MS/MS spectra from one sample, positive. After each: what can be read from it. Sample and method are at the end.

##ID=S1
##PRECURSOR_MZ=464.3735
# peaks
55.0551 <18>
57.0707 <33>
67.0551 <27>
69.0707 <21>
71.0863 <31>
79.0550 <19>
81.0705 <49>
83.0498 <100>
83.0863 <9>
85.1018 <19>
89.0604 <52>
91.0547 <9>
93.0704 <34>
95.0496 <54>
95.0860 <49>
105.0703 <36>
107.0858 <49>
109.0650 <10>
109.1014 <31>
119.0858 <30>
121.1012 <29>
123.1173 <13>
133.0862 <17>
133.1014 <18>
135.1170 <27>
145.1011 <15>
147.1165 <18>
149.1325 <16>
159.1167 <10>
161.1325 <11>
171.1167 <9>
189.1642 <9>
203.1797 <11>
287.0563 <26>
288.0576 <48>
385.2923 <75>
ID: Ion formula probably C28H50NO4+. Energy setting: 27.5.
Peak formulas, by exact mass: m/z 55.0551 C4H7+; m/z 57.0707 C4H9+; m/z 67.0551 C5H7+; m/z 69.0707 C5H9+; m/z 71.0863 C5H11+; m/z 79.0550 C6H7+; m/z 81.0705 C6H9+; m/z 83.0498 C5H7O+; m/z 83.0863 C6H11+; m/z 85.1018 C6H13+; m/z 91.0547 C7H7+; m/z 93.0704 C7H9+; m/z 95.0496 C6H7O+; m/z 95.0860 C7H11+; m/z 105.0703 C8H9+; m/z 107.0858 C8H11+; m/z 109.0650 C7H9O+; m/z 109.1014 C8H13+; m/z 119.0858 C9H11+; m/z 121.1012 C9H13+; m/z 123.1173 C9H15+; m/z 133.1014 C10H13+; m/z 135.1170 C10H15+; m/z 145.1011 C11H13+; m/z 147.1165 C11H15+; m/z 149.1325 C11H17+; m/z 159.1167 C12H15+; m/z 161.1325 C12H17+; m/z 171.1167 C13H15+; m/z 189.1642 C14H21+; m/z 203.1797 C15H23+

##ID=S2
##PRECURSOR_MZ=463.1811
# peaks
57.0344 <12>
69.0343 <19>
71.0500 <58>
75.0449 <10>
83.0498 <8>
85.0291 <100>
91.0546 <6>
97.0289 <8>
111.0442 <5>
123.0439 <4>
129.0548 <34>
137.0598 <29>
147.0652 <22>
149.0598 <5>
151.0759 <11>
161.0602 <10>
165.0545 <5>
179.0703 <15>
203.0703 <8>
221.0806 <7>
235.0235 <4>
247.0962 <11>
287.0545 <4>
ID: [M+H]+ of C20H30O12; probably Forsythoside E, CC1OC(OCC2OC(OCCc3ccc(O)c(O)c3)C(O)C(O)C2O)C(O)C(O)C1O or a near isomer. Class: Organooxygen compounds. Energy setting: 27.5.
Peak formulas, by exact mass: m/z 57.0344 C3H5O+; m/z 69.0343 C4H5O+; m/z 71.0500 C4H7O+; m/z 75.0449 C3H7O2+; m/z 83.0498 C5H7O+; m/z 85.0291 C4H5O2+; m/z 91.0546 C7H7+; m/z 97.0289 C5H5O2+; m/z 111.0442 C6H7O2+; m/z 123.0439 C7H7O2+; m/z 129.0548 C6H9O3+; m/z 137.0598 C8H9O2+; m/z 147.0652 C6H11O4+; m/z 149.0598 C9H9O2+; m/z 151.0759 C9H11O2+; m/z 161.0602 C10H9O2+; m/z 165.0545 C9H9O3+; m/z 179.0703 C10H11O3+; m/z 203.0703 C12H11O3+; m/z 221.0806 C12H13O4+; m/z 235.0235 C11H7O6+; m/z 247.0962 C14H15O4+

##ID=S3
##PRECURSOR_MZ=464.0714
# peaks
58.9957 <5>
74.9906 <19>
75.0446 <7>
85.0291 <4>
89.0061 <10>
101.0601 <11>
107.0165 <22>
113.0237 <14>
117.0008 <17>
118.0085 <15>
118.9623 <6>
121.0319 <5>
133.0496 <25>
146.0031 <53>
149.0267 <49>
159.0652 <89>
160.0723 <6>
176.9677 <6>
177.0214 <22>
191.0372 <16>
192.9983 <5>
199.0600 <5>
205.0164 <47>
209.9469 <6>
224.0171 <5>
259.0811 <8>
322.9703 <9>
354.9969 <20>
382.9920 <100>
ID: Tentative formulas, best first: C13H22NO15S+ (90% of fragment height). Assuming C13H22NO15S+: fragment formulas: 382.9920 C11H11O13S+, 354.9969 C10H11O12S+, 259.0811 C11H15O7+, 205.0164 C7H9O5S+, 199.0600 C9H11O5+, 192.9983 C5H5O8+, 191.0372 C7H11O4S+, 177.0214 C6H9O4S+, 176.9677 C4HO8+, 159.0652 C7H11O4+, 149.0267 C5H9O3S+, 133.0496 C5H9O4+, 121.0319 C4H9O2S+, 117.0008 C4H5O2S+, 113.0237 C5H5O3+, 107.0165 C3H7O2S+, 101.0601 C5H9O2+, 89.0061 C3H5OS+, 85.0291 C4H5O2+, 75.0446 C3H7O2+, 74.9906 C2H3OS+, 58.9957 C2H3S+. Energy setting: 27.5.

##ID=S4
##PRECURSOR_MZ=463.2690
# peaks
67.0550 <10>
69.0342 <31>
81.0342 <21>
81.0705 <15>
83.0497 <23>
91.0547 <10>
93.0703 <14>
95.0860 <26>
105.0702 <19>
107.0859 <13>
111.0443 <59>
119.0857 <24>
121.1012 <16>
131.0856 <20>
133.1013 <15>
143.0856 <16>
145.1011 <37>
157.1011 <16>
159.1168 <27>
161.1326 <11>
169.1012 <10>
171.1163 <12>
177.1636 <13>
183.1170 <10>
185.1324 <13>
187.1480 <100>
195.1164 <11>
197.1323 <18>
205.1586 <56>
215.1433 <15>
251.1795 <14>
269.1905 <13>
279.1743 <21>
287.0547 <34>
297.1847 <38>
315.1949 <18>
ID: Ion formula probably C26H39O7+. Energy setting: 27.5.
Peak formulas, by exact mass: m/z 67.0550 C5H7+; m/z 69.0342 C4H5O+; m/z 81.0342 C5H5O+; m/z 81.0705 C6H9+; m/z 83.0497 C5H7O+; m/z 91.0547 C7H7+; m/z 93.0703 C7H9+; m/z 95.0860 C7H11+; m/z 105.0702 C8H9+; m/z 107.0859 C8H11+; m/z 111.0443 C6H7O2+; m/z 119.0857 C9H11+; m/z 121.1012 C9H13+; m/z 131.0856 C10H11+; m/z 133.1013 C10H13+; m/z 143.0856 C11H11+; m/z 145.1011 C11H13+; m/z 157.1011 C12H13+; m/z 159.1168 C12H15+; m/z 161.1326 C12H17+; m/z 169.1012 C13H13+; m/z 171.1163 C13H15+; m/z 177.1636 C13H21+; m/z 183.1170 C14H15+; m/z 185.1324 C14H17+; m/z 187.1480 C14H19+; m/z 195.1164 C15H15+; m/z 197.1323 C15H17+; m/z 205.1586 C14H21O+; m/z 215.1433 C15H19O+; m/z 251.1795 C19H23+; m/z 269.1905 C19H25O+; m/z 297.1847 C20H25O2+; m/z 315.1949 C20H27O3+

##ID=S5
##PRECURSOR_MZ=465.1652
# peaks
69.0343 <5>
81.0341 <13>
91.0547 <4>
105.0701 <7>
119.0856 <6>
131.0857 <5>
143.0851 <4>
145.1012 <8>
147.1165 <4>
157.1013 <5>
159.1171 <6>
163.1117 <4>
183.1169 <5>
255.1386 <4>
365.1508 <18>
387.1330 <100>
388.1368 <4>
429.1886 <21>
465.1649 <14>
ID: Ion formula probably C22H31ClNaO7+. Energy setting: 27.5.
Peak formulas, by exact mass: m/z 69.0343 C4H5O+; m/z 81.0341 C5H5O+; m/z 91.0547 C7H7+; m/z 105.0701 C8H9+; m/z 119.0856 C9H11+; m/z 131.0857 C10H11+; m/z 143.0851 C11H11+; m/z 145.1012 C11H13+; m/z 147.1165 C11H15+; m/z 157.1013 C12H13+; m/z 159.1171 C12H15+; m/z 163.1117 C11H15O+; m/z 183.1169 C14H15+; m/z 255.1386 C17H19O2+; m/z 387.1330 C20H25ClNaO4+ (C2H6O3 lost); m/z 429.1886 C22H30NaO7+ (HCl lost); m/z 465.1649 C22H31ClNaO7+ precursor

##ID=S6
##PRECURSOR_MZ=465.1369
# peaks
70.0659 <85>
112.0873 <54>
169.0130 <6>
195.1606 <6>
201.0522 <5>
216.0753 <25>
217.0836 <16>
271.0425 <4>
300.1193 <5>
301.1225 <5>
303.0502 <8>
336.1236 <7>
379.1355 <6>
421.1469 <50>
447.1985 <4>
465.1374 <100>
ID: Neutral losses: CO2 to 421.1469. Small ions: 112.0873 C5H10N3+. Energy setting: 27.5.

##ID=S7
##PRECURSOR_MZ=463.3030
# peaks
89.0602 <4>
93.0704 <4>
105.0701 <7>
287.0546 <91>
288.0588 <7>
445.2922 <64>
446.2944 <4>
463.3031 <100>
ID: Ion formula probably C25H44NaO6+. Energy setting: 27.5.

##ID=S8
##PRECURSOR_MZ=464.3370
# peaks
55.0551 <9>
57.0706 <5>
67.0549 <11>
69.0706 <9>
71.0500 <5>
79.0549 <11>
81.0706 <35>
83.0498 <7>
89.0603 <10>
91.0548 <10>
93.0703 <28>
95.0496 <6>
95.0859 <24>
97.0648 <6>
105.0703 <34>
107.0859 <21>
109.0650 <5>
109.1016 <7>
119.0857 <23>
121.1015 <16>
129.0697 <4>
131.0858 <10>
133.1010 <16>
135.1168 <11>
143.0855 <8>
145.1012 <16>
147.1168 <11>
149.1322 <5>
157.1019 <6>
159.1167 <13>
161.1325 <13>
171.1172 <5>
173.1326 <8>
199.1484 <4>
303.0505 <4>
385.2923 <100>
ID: Ion formula probably C27H46NO5+. Energy setting: 27.5.
Peak formulas, by exact mass: m/z 55.0551 C4H7+; m/z 57.0706 C4H9+; m/z 67.0549 C5H7+; m/z 69.0706 C5H9+; m/z 71.0500 C4H7O+; m/z 79.0549 C6H7+; m/z 81.0706 C6H9+; m/z 83.0498 C5H7O+; m/z 91.0548 C7H7+; m/z 93.0703 C7H9+; m/z 95.0496 C6H7O+; m/z 95.0859 C7H11+; m/z 97.0648 C6H9O+; m/z 105.0703 C8H9+; m/z 107.0859 C8H11+; m/z 109.0650 C7H9O+; m/z 109.1016 C8H13+; m/z 119.0857 C9H11+; m/z 121.1015 C9H13+; m/z 129.0697 C10H9+; m/z 131.0858 C10H11+; m/z 133.1010 C10H13+; m/z 135.1168 C10H15+; m/z 143.0855 C11H11+; m/z 145.1012 C11H13+; m/z 147.1168 C11H15+; m/z 149.1322 C11H17+; m/z 157.1019 C12H13+; m/z 159.1167 C12H15+; m/z 161.1325 C12H17+; m/z 171.1172 C13H15+; m/z 173.1326 C13H17+; m/z 199.1484 C15H19+

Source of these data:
Source given for the study: Scutellaria barbata
Instrument: Q Exactive
Study: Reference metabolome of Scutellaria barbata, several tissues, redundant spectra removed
